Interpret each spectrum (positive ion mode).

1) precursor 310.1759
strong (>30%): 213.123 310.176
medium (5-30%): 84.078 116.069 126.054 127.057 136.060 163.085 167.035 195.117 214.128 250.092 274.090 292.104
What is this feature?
C15H24N3O4+; most likely C15H23N3O4 as [M+H]+. No structure assigned. This scan alone may not settle the call. Eluted at 1.5 min.
Annotated peaks: 116.069: C5H10NO2+; 126.054: C6H8NO2+; 136.060: C4H10NO4+; 163.085: C9H11N2O+; 167.035: C8H7O4+; 213.123: C10H17N2O3+ (C5H7NO lost); 310.176: C15H24N3O4+ precursor
Possible structures for C15H23N3O4 [M+H]+ (probability): Pro-Pro-Pro, O=C(O)C1CCCN1C(=O)C1CCCN1C(=O)C1CCCN1, p=0.15; CC(O)C1C(=O)N2CCCC2C(=O)N2CCCC2C(=O)N1C (in silico), p=0.04; none of these, p=0.81

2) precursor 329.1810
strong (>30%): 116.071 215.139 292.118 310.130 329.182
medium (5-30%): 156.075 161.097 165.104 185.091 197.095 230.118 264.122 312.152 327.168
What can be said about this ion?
Ion formula probably C14H25N4O5+. This scan alone may not settle the call. Eluted at 1.5 min.
Annotated peaks: 116.071: C5H10NO2+; 156.075: C6H10N3O2+; 161.097: C11H13O+; 165.104: C9H13N2O+; 185.091: C8H13N2O3+; 215.139: C10H19N2O3+; 312.152: C14H22N3O5+ (NH3 lost); 329.182: C14H25N4O5+ precursor
Possible structures for C14H24N4O5 [M+H]+ (probability): Asn-Val-Pro, CC(C)C(NC(=O)C(N)CC(N)=O)C(=O)N1CCCC1C(=O)O, p=0.10; Val-Asn-Pro, CC(C)C(N)C(=O)NC(CC(N)=O)C(=O)N1CCCC1C(=O)O, p=0.04; none of these, p=0.86

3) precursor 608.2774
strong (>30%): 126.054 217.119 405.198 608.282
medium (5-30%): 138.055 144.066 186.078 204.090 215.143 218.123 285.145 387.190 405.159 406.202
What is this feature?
Ion formula probably C24H42N5O13+. Eluted at 1.4 min.
Annotated peaks: 126.054: C6H8NO2+; 138.055: C7H8NO2+; 144.066: C6H10NO3+; 215.143: C15H19O+; 217.119: C9H17N2O4+; 405.198: C16H29N4O8+; 608.282: C24H42N5O13+ precursor

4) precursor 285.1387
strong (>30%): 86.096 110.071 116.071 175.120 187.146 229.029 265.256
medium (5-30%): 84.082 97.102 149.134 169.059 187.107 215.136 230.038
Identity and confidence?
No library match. No confident formula. Small ions: 149.134 C11H17+, 116.071 C5H10NO2+, 97.102 C7H13+, 86.096 C5H12N+, 84.082 C5H10N+. Eluted at 1.4 min.

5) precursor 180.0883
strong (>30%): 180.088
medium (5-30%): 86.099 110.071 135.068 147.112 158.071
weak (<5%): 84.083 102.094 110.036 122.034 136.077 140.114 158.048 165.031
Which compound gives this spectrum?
Ion formula probably C7H10N5O+. The call may need more than this one scan. Eluted at 1.3 min.

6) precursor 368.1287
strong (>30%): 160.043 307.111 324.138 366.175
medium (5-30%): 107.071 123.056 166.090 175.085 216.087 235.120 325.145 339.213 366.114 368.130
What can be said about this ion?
C16H22N3O5S+; most likely C16H21N3O5S as [M+H]+. No structure assigned. Class: Carboxylic acids and derivatives. This scan alone may not settle the call. Eluted at 1.4 min.
Annotated peaks: 107.071: C4H11O3+; 123.056: C6H7N2O+; 160.043: C6H10NO2S+; 166.090: C6H16NO2S+; 175.085: C10H11N2O+; 216.087: C9H14NO5+; 307.111: C15H19N2O3S+ (CH3NO2 lost); 324.138: C15H22N3O3S+ (CO2 lost); 368.130: C16H22N3O5S+ precursor
Possible structures for C16H21N3O5S [M+H]+ (probability): CC1(C)SC(C(NC(=O)C(N)c2ccccc2)C(=O)O)NC1C(=O)O, p=0.30; CC(C)(S)C(NC=C(NC(=O)C(N)c1ccccc1)C(=O)O)C(=O)O, p=0.07; CC1(C)SC(C(NC(=O)C(N)c2ccccc2)C2OO2)NC1C(=O)O, p=0.03; none of these, p=0.60

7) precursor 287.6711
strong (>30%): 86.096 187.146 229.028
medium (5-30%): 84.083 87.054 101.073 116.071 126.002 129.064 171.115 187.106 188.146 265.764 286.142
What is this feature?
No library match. No confident formula. Small ions: 87.054 C3H7N2O+, 86.096 C5H12N+. Eluted at 1.5 min.

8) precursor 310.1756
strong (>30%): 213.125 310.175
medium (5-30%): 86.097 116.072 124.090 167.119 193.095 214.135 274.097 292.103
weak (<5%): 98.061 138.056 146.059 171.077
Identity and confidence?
C15H24N3O4+; most likely C15H23N3O4 as [M+H]+. No structure assigned. This scan alone may not settle the call. Eluted at 1.5 min.
Annotated peaks: 86.097: C5H12N+; 98.061: C5H8NO+; 116.072: C5H10NO2+; 138.056: C7H8NO2+; 146.059: C9H8NO+; 167.119: C9H15N2O+; 171.077: C7H11N2O3+; 193.095: C10H13N2O2+; 213.125: C10H17N2O3+ (C5H7NO lost); 214.135: C13H16N3+ (C2H8O4 lost); 310.175: C15H24N3O4+ precursor
Possible structures for C15H23N3O4 [M+H]+ (probability): Pro-Pro-Pro, O=C(O)C1CCCN1C(=O)C1CCCN1C(=O)C1CCCN1, p=0.25; CC(O)C1C(=O)N2CCCC2C(=O)N2CCCC2C(=O)N1C (in silico), p=0.05; none of these, p=0.70

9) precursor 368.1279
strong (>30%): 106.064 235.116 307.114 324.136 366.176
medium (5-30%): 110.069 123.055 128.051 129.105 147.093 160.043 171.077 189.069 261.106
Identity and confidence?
Ion formula probably C16H22N3O5S+. The call may need more than this one scan. Eluted at 1.3 min.
Annotated peaks: 106.064: C7H8N+; 123.055: C6H7N2O+; 128.051: C9H6N+; 147.093: C9H11N2+; 160.043: C6H10NO2S+; 171.077: C7H11N2O3+; 235.116: C14H19OS+; 261.106: C14H17N2OS+; 324.136: C15H22N3O3S+ (CO2 lost)
Possible structures for C16H21N3O5S [M+H]+ (probability): CC1(C)SC(C(NC(=O)C(N)c2ccccc2)C(=O)O)NC1C(=O)O, p=0.33; none of these, p=0.67

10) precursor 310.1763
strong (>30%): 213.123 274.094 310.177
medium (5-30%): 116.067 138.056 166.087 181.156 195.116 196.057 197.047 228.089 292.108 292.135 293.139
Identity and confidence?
Ion formula probably C15H24N3O4+. This scan alone may not settle the call. Eluted at 1.3 min.

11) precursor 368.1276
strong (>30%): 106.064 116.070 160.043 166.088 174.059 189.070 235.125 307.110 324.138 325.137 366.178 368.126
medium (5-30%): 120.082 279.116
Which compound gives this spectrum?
C16H22N3O5S+; most likely C16H21N3O5S as [M+H]+. No structure assigned. Class: Carboxylic acids and derivatives. This scan alone may not settle the call. Eluted at 1.4 min.
Annotated peaks: 106.064: C7H8N+; 116.070: C5H10NO2+; 120.082: C8H10N+; 160.043: C6H10NO2S+; 174.059: C7H12NO2S+; 235.125: C13H19N2S+; 279.116: C14H19N2O2S+ (C2H3NO3 lost); 307.110: C15H19N2O3S+ (CH3NO2 lost); 324.138: C15H22N3O3S+ (CO2 lost); 368.126: C16H22N3O5S+ precursor
Possible structures for C16H21N3O5S [M+H]+ (probability): CC1(C)SC(C(NC(=O)C(N)c2ccccc2)C(=O)O)NC1C(=O)O, p=0.30; CC(C)(S)C(NC=C(NC(=O)C(N)c1ccccc1)C(=O)O)C(=O)O, p=0.07; CC1(C)SC(C(NC(=O)C(N)c2ccccc2)C2OO2)NC1C(=O)O, p=0.03; none of these, p=0.60

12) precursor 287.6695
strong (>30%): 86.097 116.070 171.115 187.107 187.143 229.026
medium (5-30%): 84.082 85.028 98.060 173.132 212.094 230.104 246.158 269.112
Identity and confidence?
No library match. No confident formula. Small ions: 86.097 C5H12N+, 84.082 C5H10N+. Eluted at 1.5 min.

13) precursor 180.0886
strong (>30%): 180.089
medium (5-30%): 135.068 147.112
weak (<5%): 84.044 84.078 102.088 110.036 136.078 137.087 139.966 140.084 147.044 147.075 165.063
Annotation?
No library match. No confident formula. Losses from the precursor: CH3NO to 135.068. Eluted at 1.3 min.

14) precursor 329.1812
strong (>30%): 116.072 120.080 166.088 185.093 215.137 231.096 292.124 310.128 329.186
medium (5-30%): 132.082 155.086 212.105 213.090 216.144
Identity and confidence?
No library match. No confident formula. Small ions: 155.086 C12H11+, 116.072 C5H10NO2+. Eluted at 1.5 min.

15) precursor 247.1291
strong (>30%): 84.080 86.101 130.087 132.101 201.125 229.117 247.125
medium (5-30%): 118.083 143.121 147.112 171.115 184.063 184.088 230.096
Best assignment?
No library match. No confident formula. Losses from the precursor: H2O to 229.117, CH2O2 to 201.125. Small ions: 84.080 C5H10N+. Eluted at 1.4 min.

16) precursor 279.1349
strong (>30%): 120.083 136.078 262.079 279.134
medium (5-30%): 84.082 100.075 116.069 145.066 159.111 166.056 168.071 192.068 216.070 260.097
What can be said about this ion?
Ion formula probably C14H19N2O4+. This scan alone may not settle the call. Eluted at 1.5 min.

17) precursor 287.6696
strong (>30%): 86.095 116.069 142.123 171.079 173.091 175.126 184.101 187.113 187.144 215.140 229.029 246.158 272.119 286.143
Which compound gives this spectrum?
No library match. No confident formula. Small ions: 86.095 C5H12N+. Eluted at 1.4 min.

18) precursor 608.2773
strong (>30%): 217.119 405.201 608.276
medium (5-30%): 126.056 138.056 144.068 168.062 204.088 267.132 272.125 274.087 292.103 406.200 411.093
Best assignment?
Ion formula probably C24H42N5O13+. Eluted at 1.4 min.
Annotated peaks: 126.056: C6H8NO2+; 138.056: C7H8NO2+; 168.062: C3H10N3O5+; 217.119: C9H17N2O4+; 406.200: C13H32N3O11+; 608.276: C24H42N5O13+ precursor

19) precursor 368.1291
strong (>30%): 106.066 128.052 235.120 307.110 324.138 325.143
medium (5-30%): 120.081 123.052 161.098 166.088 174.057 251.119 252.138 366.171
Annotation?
C16H22N3O5S+; most likely C16H21N3O5S as [M+H]+. No structure assigned. Class: Carboxylic acids and derivatives. This scan alone may not settle the call. Eluted at 1.4 min.
Annotated peaks: 106.066: C7H8N+; 120.081: C8H10N+; 128.052: C6H10NS+; 166.088: C6H16NO2S+; 174.057: C7H12NO2S+; 307.110: C15H19N2O3S+ (CH3NO2 lost); 324.138: C15H22N3O3S+ (CO2 lost)
Possible structures for C16H21N3O5S [M+H]+ (probability): CC1(C)SC(C(NC(=O)C(N)c2ccccc2)C(=O)O)NC1C(=O)O, p=0.30; CC(C)(S)C(NC=C(NC(=O)C(N)c1ccccc1)C(=O)O)C(=O)O, p=0.07; CC1(C)SC(C(NC(=O)C(N)c2ccccc2)C2OO2)NC1C(=O)O, p=0.03; none of these, p=0.60

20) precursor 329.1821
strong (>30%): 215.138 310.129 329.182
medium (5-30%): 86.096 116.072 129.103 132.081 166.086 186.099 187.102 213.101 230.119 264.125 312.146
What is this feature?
Ion formula probably C14H25N4O5+. This scan alone may not settle the call. Eluted at 1.5 min.

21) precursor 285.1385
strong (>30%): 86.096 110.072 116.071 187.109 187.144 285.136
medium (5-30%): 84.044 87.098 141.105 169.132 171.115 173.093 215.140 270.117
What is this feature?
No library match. No confident formula. Small ions: 116.071 C5H10NO2+, 86.096 C5H12N+. Eluted at 1.5 min.

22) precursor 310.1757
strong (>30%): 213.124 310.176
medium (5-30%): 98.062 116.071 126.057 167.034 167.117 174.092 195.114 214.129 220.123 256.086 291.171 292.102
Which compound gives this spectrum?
C15H24N3O4+; most likely C15H23N3O4 as [M+H]+. No structure assigned. This scan alone may not settle the call. Eluted at 1.5 min.
Annotated peaks: 98.062: C5H8NO+; 116.071: C5H10NO2+; 126.057: C6H8NO2+; 167.034: C8H7O4+; 167.117: C9H15N2O+; 174.092: C11H12NO+; 195.114: C10H15N2O2+; 213.124: C10H17N2O3+ (C5H7NO lost); 310.176: C15H24N3O4+ precursor
Possible structures for C15H23N3O4 [M+H]+ (probability): Pro-Pro-Pro, O=C(O)C1CCCN1C(=O)C1CCCN1C(=O)C1CCCN1, p=0.15; CC(O)C1C(=O)N2CCCC2C(=O)N2CCCC2C(=O)N1C (in silico), p=0.04; none of these, p=0.81

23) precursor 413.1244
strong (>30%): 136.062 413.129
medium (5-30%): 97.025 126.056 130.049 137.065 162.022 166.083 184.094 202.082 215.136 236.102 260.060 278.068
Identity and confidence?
C15H21N6O6S+; most likely C15H20N6O6S as [M+H]+. No structure assigned. This scan alone may not settle the call. Eluted at 1.5 min.
Annotated peaks: 126.056: C6H8NO2+; 130.049: C5H8NO3+; 162.022: C5H8NO3S+; 166.083: C4H12N3O4+; 184.094: C4H14N3O5+; 202.082: C7H12N3O4+; 236.102: C11H14N3O3+

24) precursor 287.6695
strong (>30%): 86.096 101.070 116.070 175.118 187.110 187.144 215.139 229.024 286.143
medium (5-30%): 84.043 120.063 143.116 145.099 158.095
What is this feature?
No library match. No confident formula. Small ions: 86.096 C5H12N+. Eluted at 1.5 min.

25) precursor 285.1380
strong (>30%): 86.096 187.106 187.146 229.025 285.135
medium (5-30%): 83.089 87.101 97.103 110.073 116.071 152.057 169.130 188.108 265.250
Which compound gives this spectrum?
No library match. No confident formula. Small ions: 116.071 C5H10NO2+, 86.096 C5H12N+. Eluted at 1.3 min.

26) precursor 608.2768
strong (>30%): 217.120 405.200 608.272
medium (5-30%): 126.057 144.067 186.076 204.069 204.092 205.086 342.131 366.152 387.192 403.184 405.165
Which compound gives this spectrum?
Ion formula probably C24H42N5O13+. This scan alone may not settle the call. Eluted at 1.5 min.
Annotated peaks: 144.067: C6H10NO3+; 205.086: C12H13O3+; 217.120: C9H17N2O4+; 342.131: C14H20N3O7+; 387.192: C21H27N2O5+; 405.165: C15H25N4O9+; 608.272: C24H42N5O13+ precursor

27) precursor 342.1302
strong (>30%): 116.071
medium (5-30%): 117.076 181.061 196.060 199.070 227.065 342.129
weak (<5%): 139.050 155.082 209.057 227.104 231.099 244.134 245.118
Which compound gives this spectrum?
Ion formula probably C14H20N3O7+. Eluted at 1.5 min.
Annotated peaks: 116.071: C5H10NO2+; 181.061: C8H9N2O3+; 196.060: C9H10NO4+; 199.070: C8H11N2O4+; 227.065: C9H11N2O5+; 342.129: C14H20N3O7+ precursor
Possible structures (probability): Glu-Asp-Pro, NC(CCC(=O)O)C(=O)NC(CC(=O)O)C(=O)N1CCCC1C(=O)O as [M+H-H2O]+, p=0.09; O=C(O)CC(NC(=O)C1CCC(=O)N1)C(=O)N1CCCC1C(=O)O as [M+H]+ (in silico), p=0.03; none of these, p=0.88

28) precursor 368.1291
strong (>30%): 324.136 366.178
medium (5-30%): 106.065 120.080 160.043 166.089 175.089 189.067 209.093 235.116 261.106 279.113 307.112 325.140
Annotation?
Ion formula probably C16H22N3O5S+. The call may need more than this one scan. Eluted at 1.3 min.
Annotated peaks: 106.065: C7H8N+; 120.080: C8H10N+; 160.043: C6H10NO2S+; 166.089: C6H16NO2S+; 175.089: C7H15N2OS+; 189.067: C10H9N2O2+; 235.116: C14H19OS+; 261.106: C14H17N2OS+; 307.112: C15H19N2O3S+ (CH3NO2 lost); 324.136: C15H22N3O3S+ (CO2 lost)
Possible structures for C16H21N3O5S [M+H]+ (probability): CC1(C)SC(C(NC(=O)C(N)c2ccccc2)C(=O)O)NC1C(=O)O, p=0.26; none of these, p=0.74

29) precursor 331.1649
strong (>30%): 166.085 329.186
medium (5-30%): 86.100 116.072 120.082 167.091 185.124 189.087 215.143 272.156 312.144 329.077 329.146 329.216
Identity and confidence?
Ion formula C18H23N2O4+; adduct and structure open. This scan alone may not settle the call. Eluted at 1.3 min.
Annotated peaks: 120.082: C8H10N+; 166.085: C9H12NO2+; 189.087: C7H13N2O4+; 215.143: C15H19O+

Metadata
Sample origin: Mus musculus
MS platform: maXis
Preparation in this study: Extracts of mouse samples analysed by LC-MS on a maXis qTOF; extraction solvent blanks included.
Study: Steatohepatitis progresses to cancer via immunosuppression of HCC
